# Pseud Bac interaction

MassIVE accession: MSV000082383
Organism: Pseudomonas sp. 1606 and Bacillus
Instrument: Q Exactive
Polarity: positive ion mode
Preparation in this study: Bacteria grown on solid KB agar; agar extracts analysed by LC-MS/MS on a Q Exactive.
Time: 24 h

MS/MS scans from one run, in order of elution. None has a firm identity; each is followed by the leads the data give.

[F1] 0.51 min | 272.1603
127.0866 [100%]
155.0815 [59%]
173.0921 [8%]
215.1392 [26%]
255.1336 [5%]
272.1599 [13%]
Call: [M+H]+ of C12H21N3O4; a weak lead is Gly-Pro-Val, CC(C)C(NC(=O)C1CCCN1C(=O)CN)C(=O)O or something close to it. Class: Polypeptides. Estimated probability 0.64.
Assigned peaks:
- 173.0921: C7H13N2O3+
- 215.1392: C10H19N2O3+
- 255.1336: C12H19N2O4+
- 272.1599: precursor
Ranked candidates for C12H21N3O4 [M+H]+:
- Gly-Pro-Val, CC(C)C(NC(=O)C1CCCN1C(=O)CN)C(=O)O (0.64)
- none of these (0.36)

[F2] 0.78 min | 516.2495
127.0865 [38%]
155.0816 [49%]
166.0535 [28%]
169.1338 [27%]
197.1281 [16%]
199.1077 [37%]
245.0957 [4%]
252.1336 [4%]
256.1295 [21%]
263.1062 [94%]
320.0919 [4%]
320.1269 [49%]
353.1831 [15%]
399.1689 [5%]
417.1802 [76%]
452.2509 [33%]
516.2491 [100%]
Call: C22H38N5O7S+; most likely C22H37N5O7S as [M+H]+. No structure assigned. Estimated probability 0.83.
Assigned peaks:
- 166.0535: C5H12NO3S+
- 169.1338: C9H17N2O+
- 197.1281: C10H17N2O2+
- 199.1077: C9H15N2O3+
- 252.1336: C12H18N3O3+
- 256.1295: C11H18N3O4+
- 320.0919: C11H18N3O6S+
- 353.1831: C16H25N4O5+
- 399.1689: C17H27N4O5S+
- 417.1802: C17H29N4O6S+
- 452.2509: C21H34N5O6+
- 516.2491: precursor

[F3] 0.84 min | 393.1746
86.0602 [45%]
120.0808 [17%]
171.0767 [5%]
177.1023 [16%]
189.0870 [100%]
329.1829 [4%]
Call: Fragments with one fitting formula: 120.0808 C8H10N+, 86.0602 C4H8NO+. Often a marker: 120.0808 (phenylalanine immonium); isomers are possible. Candidate ion formulas, none certain: C16H26N4NaO6+ (96% of fragment height).

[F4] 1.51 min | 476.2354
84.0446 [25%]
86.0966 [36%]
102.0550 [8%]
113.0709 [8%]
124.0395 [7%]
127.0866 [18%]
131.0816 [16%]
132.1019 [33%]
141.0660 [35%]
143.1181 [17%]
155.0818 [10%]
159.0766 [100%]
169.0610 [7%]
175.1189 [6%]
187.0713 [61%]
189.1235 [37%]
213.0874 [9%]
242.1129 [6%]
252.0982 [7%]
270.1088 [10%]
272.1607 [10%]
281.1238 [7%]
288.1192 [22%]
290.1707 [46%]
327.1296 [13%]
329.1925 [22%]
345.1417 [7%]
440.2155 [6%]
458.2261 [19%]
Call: Precursor loses H2O to 458.2261. Fragments with one fitting formula: 169.0610 C7H9N2O3+, 159.0766 C6H11N2O3+, 143.1181 C7H15N2O+, 141.0660 C6H9N2O2+, 132.1019 C6H14NO2+, 131.0816 C5H11N2O2+, 124.0395 C6H6NO2+, 113.0709 C5H9N2O+, 102.0550 C4H8NO2+, 86.0966 C5H12N+, 84.0446 C4H6NO+. Often a marker: 86.0966 (leucine or isoleucine immonium), 84.0446 (glutamate or glutamine fragment); isomers are possible.

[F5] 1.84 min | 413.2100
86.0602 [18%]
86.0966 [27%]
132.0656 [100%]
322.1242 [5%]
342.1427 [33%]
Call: Fragments with one fitting formula: 132.0656 C5H10NO3+, 86.0966 C5H12N+, 86.0602 C4H8NO+. Often a marker: 86.0966 (leucine or isoleucine immonium); isomers are possible.

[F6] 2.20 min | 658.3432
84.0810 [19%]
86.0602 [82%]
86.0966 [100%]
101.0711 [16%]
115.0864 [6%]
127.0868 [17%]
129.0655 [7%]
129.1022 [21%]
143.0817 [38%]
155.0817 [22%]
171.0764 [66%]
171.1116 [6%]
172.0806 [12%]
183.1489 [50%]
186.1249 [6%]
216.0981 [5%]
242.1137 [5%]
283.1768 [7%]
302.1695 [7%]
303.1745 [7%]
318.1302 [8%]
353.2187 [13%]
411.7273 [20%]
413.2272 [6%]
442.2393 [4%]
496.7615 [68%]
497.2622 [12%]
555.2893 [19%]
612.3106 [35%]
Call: Fragments with one fitting formula: 171.0764 C7H11N2O3+, 143.0817 C6H11N2O2+, 129.1022 C6H13N2O+, 129.0655 C5H9N2O2+, 115.0864 C5H11N2O+, 101.0711 C4H9N2O+, 86.0966 C5H12N+, 86.0602 C4H8NO+, 84.0810 C5H10N+. Often a marker: 86.0966 (leucine or isoleucine immonium), 84.0810 (lysine or pipecolate immonium); isomers are possible.

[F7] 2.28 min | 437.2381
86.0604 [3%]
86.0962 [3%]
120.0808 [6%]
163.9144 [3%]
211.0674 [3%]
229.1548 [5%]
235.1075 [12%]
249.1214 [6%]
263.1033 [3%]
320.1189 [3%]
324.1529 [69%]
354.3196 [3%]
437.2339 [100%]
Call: Fragments with one fitting formula: 120.0808 C8H10N+, 86.0604 C4H8NO+.

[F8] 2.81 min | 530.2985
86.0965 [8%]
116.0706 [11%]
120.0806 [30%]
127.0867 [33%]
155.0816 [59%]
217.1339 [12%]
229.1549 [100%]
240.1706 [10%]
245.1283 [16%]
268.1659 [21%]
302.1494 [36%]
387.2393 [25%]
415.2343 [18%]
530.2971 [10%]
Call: C27H40N5O6+; most likely C27H39N5O6 as [M+H]+. No structure assigned. Class: Polypeptides. A better scan would help confirm this. Estimated probability 0.81.
Assigned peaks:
- 86.0965: C5H12N+
- 116.0706: C5H10NO2+
- 120.0806: C8H10N+
- 217.1339: C13H17N2O+
- 229.1549: C11H21N2O3+
- 240.1706: C12H22N3O2+
- 245.1283: C14H17N2O2+
- 268.1659: C13H22N3O3+
- 302.1494: C16H20N3O3+
- 387.2393: C21H31N4O3+
- 415.2343: C22H31N4O4+
- 530.2971: precursor
Ranked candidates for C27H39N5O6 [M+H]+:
- CCC(C)C(NC(=O)CNC(=O)C1CCCN1C(=O)C(N)Cc1ccccc1)C(=O)N1CCCC1C(=O)O (in silico) (0.11)
- CC(C)CC(NC(=O)CNC(=O)C1CCCN1C(=O)C(N)Cc1ccccc1)C(=O)N1CCCC1C(=O)O (in silico) (0.05)
- none of these (0.84)

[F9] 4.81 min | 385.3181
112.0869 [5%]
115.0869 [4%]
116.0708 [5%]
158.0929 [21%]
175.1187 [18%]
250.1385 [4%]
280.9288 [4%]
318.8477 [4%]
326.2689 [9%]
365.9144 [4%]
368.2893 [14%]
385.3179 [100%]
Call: [M+H]+ of C20H40N4O3; a weak lead is C14:0 N-Acyl Arginine, CCCCCCCCCCCCCC(=O)NC(CCCN=C(N)N)C(=O)O or something close to it. Estimated probability 0.55.
Assigned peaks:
- 112.0869: C5H10N3+
- 115.0869: C5H11N2O+
- 116.0708: C5H10NO2+
- 158.0929: C6H12N3O2+
- 175.1187: C6H15N4O2+
- 326.2689: C19H36NO3+
- 385.3179: precursor

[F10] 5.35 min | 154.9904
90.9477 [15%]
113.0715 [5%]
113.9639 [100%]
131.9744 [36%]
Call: Likely inorganic or metal-containing ion. Estimated probability 0.80.

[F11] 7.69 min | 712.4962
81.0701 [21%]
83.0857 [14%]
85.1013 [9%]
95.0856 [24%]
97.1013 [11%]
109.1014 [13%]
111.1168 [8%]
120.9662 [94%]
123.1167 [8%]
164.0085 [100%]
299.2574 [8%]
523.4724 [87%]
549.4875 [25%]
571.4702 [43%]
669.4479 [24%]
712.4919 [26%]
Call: Fragments with one fitting formula: 123.1167 C9H15+, 111.1168 C8H15+, 109.1014 C8H13+, 97.1013 C7H13+, 95.0856 C7H11+, 85.1013 C6H13+, 83.0857 C6H11+, 81.0701 C6H9+.

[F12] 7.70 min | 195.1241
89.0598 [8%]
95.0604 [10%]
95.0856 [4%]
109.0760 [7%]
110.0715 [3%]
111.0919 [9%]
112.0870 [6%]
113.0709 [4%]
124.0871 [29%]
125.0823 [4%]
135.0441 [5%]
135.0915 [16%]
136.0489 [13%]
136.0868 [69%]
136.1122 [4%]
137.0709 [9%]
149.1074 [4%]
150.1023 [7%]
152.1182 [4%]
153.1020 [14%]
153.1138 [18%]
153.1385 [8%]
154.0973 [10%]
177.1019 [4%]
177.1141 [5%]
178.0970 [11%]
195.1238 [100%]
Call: Best ion formula, uncertain: C9H15N4O+. The call may need more than this one scan. Estimated probability 0.81.
Assigned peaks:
- 95.0604: C5H7N2+
- 95.0856: C7H11+
- 109.0760: C6H9N2+
- 110.0715: C5H8N3+
- 111.0919: C6H11N2+
- 112.0870: C5H10N3+
- 113.0709: C5H9N2O+
- 124.0871: C6H10N3+
- 125.0823: C5H9N4+
- 135.0915: C8H11N2+
- 136.0868: C7H10N3+
- 137.0709: C7H9N2O+
- 150.1023: C8H12N3+
- 152.1182: C8H14N3+
- 153.1020: C8H13N2O+
- 153.1138: C7H13N4+
- 154.0973: C7H12N3O+
- 178.0970: C9H12N3O+
- 195.1238: precursor

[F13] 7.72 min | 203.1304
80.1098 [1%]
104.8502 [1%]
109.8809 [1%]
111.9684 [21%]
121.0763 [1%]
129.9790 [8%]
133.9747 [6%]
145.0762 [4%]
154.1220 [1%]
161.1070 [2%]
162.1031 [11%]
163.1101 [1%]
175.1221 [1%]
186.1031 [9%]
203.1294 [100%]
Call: Best ion formula, uncertain: C11H15N4+.

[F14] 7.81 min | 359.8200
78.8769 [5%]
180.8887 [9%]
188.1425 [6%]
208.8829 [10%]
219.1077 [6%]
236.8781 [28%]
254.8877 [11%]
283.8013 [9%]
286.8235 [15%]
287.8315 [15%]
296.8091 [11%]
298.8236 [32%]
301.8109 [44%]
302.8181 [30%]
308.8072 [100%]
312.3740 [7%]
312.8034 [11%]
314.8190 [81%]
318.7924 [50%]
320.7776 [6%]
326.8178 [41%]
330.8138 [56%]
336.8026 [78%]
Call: Likely inorganic or metal-containing ion. Estimated probability 0.80.

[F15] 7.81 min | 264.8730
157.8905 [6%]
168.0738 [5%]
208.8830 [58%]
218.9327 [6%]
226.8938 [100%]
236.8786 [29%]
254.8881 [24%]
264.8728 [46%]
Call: Likely inorganic or metal-containing ion. Estimated probability 0.80.

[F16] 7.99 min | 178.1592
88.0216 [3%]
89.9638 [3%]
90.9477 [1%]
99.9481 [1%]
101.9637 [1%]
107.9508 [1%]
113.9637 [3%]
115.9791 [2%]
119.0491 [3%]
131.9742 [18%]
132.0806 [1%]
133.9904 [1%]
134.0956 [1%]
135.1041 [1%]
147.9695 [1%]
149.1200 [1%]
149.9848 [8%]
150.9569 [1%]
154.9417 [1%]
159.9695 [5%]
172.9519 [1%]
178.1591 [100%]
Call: Best ion formula, uncertain: C12H20N+. The call may need more than this one scan.
